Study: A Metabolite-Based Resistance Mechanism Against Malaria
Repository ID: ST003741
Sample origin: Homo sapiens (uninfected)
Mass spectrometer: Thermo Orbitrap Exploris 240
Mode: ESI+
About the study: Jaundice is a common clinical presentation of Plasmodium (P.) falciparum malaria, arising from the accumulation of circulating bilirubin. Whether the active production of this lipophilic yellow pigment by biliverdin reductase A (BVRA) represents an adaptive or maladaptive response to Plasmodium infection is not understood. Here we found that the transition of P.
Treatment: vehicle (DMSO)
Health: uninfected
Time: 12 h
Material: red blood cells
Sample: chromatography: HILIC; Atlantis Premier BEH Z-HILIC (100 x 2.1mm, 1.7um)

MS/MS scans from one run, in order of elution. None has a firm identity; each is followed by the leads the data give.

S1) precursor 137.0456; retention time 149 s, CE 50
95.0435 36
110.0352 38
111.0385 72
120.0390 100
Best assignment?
Likely formula C5H4N4O ([M+H]+, ion C5H5N4O+). Some main peaks are unassigned, so the spectrum may be mixed.

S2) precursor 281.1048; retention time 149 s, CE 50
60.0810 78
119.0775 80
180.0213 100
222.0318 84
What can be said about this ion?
Tentatively 4-[(3-chlorophenyl)carbamoyloxy]but-2-ynyl-trimethylazanium, C[N+](C)(C)CC#CCOC(=O)Nc1cccc(Cl)c1 or a related isomer (C14H18ClN2O2, [M]+). Estimated probability 0.64.
Structure candidates for C14H18ClN2O2 [M]+, most likely first: 4-[(3-chlorophenyl)carbamoyloxy]but-2-ynyl-trimethylazanium, C[N+](C)(C)CC#CCOC(=O)Nc1cccc(Cl)c1 (42%); other (58%)
Peak formulas, by exact mass: 60.0810: C3H10N+; 180.0213: C9H7ClNO+; 222.0318: C11H9ClNO2+ (loss of C3H9N)

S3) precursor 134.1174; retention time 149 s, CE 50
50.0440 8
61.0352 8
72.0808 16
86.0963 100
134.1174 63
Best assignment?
Likely formula C6H15NO2 ([M+H]+, ion C6H16NO2+). Estimated probability 0.86.
Peak formulas, by exact mass: 72.0808: C4H10N+ (loss of C2H6O2); 86.0963: C5H12N+ (loss of CH4O2); 134.1174: C6H16NO2+ precursor
